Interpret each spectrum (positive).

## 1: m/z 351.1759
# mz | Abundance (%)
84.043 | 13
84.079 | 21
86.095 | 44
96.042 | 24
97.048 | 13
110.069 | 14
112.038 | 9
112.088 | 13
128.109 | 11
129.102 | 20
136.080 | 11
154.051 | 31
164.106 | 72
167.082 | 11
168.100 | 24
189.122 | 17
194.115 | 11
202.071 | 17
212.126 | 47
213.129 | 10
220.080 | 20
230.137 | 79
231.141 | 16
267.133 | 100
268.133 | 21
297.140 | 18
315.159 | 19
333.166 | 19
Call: Composition C14H27N2O8+; not identified further. This scan alone may not settle the call. Estimated probability 0.91. tR 0.9 min.
Annotated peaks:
- m/z 84.043 C4H6NO+
- m/z 129.102 C6H13N2O+
- m/z 164.106 C10H14NO+
- m/z 167.082 C8H11N2O2+
- m/z 189.122 C8H17N2O3+
- m/z 202.071 C8H12NO5+
- m/z 230.137 C11H20NO4+
- m/z 267.133 C13H19N2O4+ loss of CH8O4
- m/z 333.166 C14H25N2O7+ loss of H2O

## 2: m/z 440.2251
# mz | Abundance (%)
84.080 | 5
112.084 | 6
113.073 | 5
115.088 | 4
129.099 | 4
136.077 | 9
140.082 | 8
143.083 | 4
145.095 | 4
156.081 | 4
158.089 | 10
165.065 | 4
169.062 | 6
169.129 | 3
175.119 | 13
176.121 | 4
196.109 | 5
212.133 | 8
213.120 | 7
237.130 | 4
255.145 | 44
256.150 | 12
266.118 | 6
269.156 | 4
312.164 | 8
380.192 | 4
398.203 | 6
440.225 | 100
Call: C18H30N7O6+; most likely C18H29N7O6 as [M+H]+. No structure assigned. This scan alone may not settle the call. Estimated probability 0.86. tR 1.0 min.
Annotated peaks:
- m/z 84.080 C5H10N+
- m/z 140.082 C6H10N3O+
- m/z 156.081 C11H10N+
- m/z 165.065 C8H9N2O2+
- m/z 175.119 C6H15N4O2+
- m/z 213.120 C5H17N4O5+
- m/z 237.130 C6H17N6O4+
- m/z 255.145 C11H19N4O3+
- m/z 269.156 C7H21N6O5+
- m/z 312.164 C8H22N7O6+
- m/z 380.192 C17H26N5O5+ loss of CH4N2O
- m/z 398.203 C17H28N5O6+ loss of CH2N2
- m/z 440.225 C18H30N7O6+ precursor
Chance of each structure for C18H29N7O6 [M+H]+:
- N=C(N)NCCCC(NC(=O)C1CCCN1C(=O)CNC(=O)C1CCC(=O)N1)C(=O)O (in silico) (13%)
- not listed (87%)

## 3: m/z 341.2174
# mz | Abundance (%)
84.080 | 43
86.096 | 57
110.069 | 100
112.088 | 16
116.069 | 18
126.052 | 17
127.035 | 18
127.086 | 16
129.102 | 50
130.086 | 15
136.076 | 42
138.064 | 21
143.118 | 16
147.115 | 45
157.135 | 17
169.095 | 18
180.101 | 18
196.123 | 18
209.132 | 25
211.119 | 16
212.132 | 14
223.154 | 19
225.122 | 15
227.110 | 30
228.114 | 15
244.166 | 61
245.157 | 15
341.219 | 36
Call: C16H29N4O4+; most likely C16H28N4O4 as [M+H]+. No structure assigned. This scan alone may not settle the call. Estimated probability 0.73. tR 1.0 min.
Annotated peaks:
- m/z 86.096 C5H12N+
- m/z 127.086 C6H11N2O+
- m/z 129.102 C6H13N2O+
- m/z 130.086 C6H12NO2+
- m/z 136.076 C8H10NO+
- m/z 143.118 C7H15N2O+
- m/z 180.101 C10H14NO2+
- m/z 211.119 C9H15N4O2+
- m/z 223.154 C11H19N4O+
- m/z 225.122 C11H17N2O3+
- m/z 244.166 C11H22N3O3+ loss of C5H7NO
- m/z 341.219 C16H29N4O4+ precursor

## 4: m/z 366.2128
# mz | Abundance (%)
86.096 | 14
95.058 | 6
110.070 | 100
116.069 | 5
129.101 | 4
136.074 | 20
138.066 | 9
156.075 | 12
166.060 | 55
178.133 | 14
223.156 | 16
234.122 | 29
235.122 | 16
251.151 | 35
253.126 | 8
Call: Composition C17H28N5O4+; not identified further. This scan alone may not settle the call. tR 1.0 min.

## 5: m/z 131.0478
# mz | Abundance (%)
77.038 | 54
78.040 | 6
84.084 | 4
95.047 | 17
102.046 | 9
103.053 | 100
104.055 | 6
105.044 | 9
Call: Losses from the precursor: CO to 103.053. Fragments with one fitting formula: 103.053 C8H7+, 77.038 C6H5+. tR 1.1 min.

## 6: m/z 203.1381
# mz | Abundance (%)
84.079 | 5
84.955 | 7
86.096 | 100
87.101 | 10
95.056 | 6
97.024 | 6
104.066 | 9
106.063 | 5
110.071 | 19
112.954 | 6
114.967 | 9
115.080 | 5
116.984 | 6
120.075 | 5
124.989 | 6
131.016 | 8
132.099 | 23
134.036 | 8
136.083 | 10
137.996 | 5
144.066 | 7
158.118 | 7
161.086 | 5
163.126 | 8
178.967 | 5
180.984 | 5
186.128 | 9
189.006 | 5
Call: Tentative composition C9H19N2O3+. Estimated probability 0.56. tR 1.1 min.
Annotated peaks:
- m/z 86.096 C5H12N+
- m/z 144.066 C6H10NO3+ loss of C3H9N
- m/z 158.118 C8H16NO2+ loss of CH3NO
Chance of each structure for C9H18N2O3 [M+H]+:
- Ala-Ile, CCC(C)C(NC(=O)C(C)N)C(=O)O (10%)
- Leu-ala, CC(C)CC(N)C(=O)NC(C)C(=O)O (4%)
- not listed (86%)

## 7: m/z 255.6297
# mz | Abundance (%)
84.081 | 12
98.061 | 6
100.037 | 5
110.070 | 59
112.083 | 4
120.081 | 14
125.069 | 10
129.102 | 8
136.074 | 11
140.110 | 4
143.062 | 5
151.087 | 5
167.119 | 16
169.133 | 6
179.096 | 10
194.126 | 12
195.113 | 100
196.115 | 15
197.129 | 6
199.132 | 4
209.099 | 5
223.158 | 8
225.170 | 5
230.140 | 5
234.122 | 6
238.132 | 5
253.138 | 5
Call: Unknown. tR 1.1 min.

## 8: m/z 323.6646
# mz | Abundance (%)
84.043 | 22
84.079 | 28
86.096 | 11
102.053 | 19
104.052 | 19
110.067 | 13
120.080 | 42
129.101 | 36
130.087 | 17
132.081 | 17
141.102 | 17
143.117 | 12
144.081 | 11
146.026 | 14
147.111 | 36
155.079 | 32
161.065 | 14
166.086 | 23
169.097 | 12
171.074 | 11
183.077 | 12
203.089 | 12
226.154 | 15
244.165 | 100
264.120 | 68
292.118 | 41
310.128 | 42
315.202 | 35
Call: Fragments with one fitting formula: 86.096 C5H12N+. tR 1.1 min.

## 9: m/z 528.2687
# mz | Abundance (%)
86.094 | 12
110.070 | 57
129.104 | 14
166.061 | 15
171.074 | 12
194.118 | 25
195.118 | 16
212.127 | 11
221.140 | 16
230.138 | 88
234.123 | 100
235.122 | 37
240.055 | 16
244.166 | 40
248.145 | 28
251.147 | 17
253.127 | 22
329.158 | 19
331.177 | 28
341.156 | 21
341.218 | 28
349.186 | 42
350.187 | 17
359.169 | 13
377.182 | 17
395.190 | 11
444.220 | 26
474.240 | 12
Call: C23H38N5O9+; most likely C23H37N5O9 as [M+H]+. No structure assigned. Estimated probability 0.79. tR 1.1 min.
Annotated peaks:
- m/z 166.061 C7H8N3O2+
- m/z 194.118 C11H16NO2+
- m/z 195.118 C15H15+
- m/z 212.127 C11H18NO3+
- m/z 230.138 C11H20NO4+
- m/z 234.123 C12H16N3O2+
- m/z 235.122 C16H15N2+
- m/z 244.166 C11H22N3O3+
- m/z 341.156 C12H25N2O9+
- m/z 359.169 C17H27O8+
- m/z 444.220 C19H32N4O8+•
Chance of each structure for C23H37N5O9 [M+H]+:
- CC(C)CC(NCC(=O)C(O)C(O)C(O)CO)C(=O)NC(Cc1cnc[nH]1)C(=O)N1CCCC1C(=O)O (in silico) (17%)
- CCC(C)C(NCC(=O)C(O)C(O)C(O)CO)C(=O)NC(Cc1cnc[nH]1)C(=O)N1CCCC1C(=O)O (in silico) (3%)
- not listed (80%)

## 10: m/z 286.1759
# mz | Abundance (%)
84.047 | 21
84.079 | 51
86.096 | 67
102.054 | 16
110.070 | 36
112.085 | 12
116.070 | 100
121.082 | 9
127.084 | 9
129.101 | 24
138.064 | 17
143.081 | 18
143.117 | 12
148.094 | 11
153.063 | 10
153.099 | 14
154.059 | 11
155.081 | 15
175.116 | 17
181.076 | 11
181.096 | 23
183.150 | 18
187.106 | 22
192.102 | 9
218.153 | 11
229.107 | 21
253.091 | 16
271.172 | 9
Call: C13H24N3O4+; most likely C13H23N3O4 as [M+H]+. No structure assigned. tR 1.1 min.

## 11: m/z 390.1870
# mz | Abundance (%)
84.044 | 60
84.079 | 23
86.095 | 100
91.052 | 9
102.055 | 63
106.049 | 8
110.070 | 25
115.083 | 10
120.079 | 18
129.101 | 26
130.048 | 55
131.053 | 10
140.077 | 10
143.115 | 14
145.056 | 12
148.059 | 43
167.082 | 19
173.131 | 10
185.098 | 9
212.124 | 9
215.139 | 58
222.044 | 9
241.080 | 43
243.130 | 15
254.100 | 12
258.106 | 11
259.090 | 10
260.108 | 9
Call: Tentative composition C16H28N3O8+. tR 1.2 min.

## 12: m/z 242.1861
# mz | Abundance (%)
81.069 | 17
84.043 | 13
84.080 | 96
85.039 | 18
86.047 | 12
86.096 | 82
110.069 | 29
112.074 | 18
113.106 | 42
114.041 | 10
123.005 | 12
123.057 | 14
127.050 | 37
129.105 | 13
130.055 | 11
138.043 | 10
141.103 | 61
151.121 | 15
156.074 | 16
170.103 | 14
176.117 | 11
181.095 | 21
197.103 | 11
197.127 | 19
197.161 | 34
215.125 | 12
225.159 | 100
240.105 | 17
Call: Tentative composition C12H24N3O2+. Estimated probability 0.80. tR 1.2 min.
Annotated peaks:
- m/z 81.069 C6H9+
- m/z 84.080 C5H10N+
- m/z 85.039 C3H5N2O+
- m/z 86.096 C5H12N+
- m/z 127.050 C5H7N2O2+
- m/z 141.103 C7H13N2O+
- m/z 225.159 C12H21N2O2+ loss of NH3
Chance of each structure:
- 3-(4-aminobutyl)-6-(2-methylpropyl)piperazine-2,5-dione, CC(C)CC1NC(=O)C(CCCCN)NC1=O as [M+H]+ (15%)
- H-Lys-Leu-OH, CC(C)CC(NC(=O)C(N)CCCCN)C(=O)O as [M+H-H2O]+ (4%)
- 3-(4-aminobutyl)-6-[(2S)-butan-2-yl]piperazine-2,5-dione, CCC(C)C1NC(=O)C(CCCCN)NC1=O as [M+H]+ (in silico) (3%)
- not listed (78%)

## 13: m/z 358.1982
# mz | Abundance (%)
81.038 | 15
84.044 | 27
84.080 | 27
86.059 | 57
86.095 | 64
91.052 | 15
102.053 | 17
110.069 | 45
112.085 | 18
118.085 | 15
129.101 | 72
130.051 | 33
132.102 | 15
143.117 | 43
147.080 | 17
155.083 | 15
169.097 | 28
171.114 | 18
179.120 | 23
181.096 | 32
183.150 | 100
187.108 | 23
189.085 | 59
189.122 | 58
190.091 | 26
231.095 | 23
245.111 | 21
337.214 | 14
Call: Tentative composition C16H28N3O6+. This scan alone may not settle the call. tR 1.3 min.

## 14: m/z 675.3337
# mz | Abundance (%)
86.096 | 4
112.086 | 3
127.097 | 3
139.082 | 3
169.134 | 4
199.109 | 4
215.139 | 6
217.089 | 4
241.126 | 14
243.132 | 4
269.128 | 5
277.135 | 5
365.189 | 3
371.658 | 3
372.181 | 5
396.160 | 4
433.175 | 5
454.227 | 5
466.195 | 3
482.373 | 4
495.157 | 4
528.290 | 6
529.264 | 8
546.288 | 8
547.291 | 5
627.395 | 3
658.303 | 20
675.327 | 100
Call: C27H47N8O12+; most likely C27H46N8O12 as [M+H]+. No structure assigned. This scan alone may not settle the call. Estimated probability 0.77. tR 1.3 min.
Annotated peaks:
- m/z 86.096 C5H12N+
- m/z 112.086 C5H10N3+
- m/z 169.134 C9H17N2O+
- m/z 199.109 C9H15N2O3+
- m/z 215.139 C10H19N2O3+
- m/z 269.128 C16H17N2O2+
- m/z 372.181 C21H26NO5+
- m/z 495.157 C15H25N7O12+•
- m/z 546.288 C22H40N7O9+
- m/z 658.303 C27H44N7O12+ loss of NH3
- m/z 675.327 C27H47N8O12+ precursor
Chance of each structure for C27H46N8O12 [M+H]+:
- CC(C)CC(NC(=O)C(CCC(=O)O)NC(=O)C(N)CCCN=C(N)N)C(=O)NC(CCC(=O)O)C(=O)NC(CCC(=O)O)C(=O)O (12%)
- CCC(C)C(NC(=O)C(CCC(=O)O)NC(=O)C(N)CCCNC(=N)N)C(=O)NC(CCC(=O)O)C(=O)NC(CCC(=O)O)C(=O)O (in silico) (3%)
- not listed (85%)

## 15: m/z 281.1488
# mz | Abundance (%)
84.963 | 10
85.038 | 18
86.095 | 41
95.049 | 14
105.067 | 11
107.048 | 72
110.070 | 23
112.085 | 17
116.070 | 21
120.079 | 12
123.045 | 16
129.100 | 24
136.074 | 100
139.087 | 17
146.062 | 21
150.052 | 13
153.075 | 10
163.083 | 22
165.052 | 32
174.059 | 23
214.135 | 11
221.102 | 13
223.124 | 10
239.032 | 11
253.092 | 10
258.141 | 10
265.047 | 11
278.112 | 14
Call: Composition C14H21N2O4+; not identified further. This scan alone may not settle the call. tR 1.3 min.

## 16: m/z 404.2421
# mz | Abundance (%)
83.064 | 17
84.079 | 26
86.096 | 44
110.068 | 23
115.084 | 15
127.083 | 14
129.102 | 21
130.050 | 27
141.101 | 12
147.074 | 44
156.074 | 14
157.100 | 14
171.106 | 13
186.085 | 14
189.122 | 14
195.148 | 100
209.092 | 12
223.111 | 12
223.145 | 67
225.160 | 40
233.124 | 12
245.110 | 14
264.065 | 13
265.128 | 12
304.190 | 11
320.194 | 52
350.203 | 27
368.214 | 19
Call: Fragments with one fitting formula: 130.050 C5H8NO3+, 86.096 C5H12N+. tR 1.3 min.

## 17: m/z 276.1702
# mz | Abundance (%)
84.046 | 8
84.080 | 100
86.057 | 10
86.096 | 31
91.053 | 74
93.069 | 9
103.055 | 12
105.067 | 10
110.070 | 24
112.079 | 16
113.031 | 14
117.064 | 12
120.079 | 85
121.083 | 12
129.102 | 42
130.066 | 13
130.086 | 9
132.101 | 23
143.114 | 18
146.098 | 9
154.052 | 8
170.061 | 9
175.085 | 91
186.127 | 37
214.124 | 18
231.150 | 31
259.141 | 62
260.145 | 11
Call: Composition C15H22N3O2+; not identified further. This scan alone may not settle the call. tR 1.4 min.

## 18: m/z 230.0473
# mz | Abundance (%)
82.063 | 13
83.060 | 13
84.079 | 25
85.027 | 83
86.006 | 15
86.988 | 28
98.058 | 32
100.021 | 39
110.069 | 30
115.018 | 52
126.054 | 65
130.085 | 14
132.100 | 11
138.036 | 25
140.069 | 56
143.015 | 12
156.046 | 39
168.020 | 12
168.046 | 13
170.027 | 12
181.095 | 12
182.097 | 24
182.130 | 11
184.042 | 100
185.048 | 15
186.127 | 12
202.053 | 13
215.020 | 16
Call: Composition C9H12NO4S+; not identified further. This scan alone may not settle the call. tR 1.4 min.

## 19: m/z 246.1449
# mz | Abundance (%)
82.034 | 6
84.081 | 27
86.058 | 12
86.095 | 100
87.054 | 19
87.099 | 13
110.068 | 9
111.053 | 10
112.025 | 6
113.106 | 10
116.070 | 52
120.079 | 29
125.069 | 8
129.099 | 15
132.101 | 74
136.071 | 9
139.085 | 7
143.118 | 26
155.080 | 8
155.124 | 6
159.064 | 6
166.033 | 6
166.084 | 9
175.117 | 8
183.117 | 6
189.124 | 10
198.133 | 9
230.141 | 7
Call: C10H20N3O4+; most likely C10H19N3O4 as [M+H]+. No structure assigned. tR 1.4 min.

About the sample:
Sample origin: Cutibacterium acnes
Mass spectrometer: maXis
Preparation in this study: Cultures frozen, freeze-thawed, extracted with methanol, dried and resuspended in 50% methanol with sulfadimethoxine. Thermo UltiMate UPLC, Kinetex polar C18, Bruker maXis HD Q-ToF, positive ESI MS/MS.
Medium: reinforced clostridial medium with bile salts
Time: 72 h anaerobic incubation
Strain: Propionibacterium acnes HL110PA3
Method: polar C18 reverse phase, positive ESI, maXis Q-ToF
Material: bacterial culture
Extract: methanol
Title: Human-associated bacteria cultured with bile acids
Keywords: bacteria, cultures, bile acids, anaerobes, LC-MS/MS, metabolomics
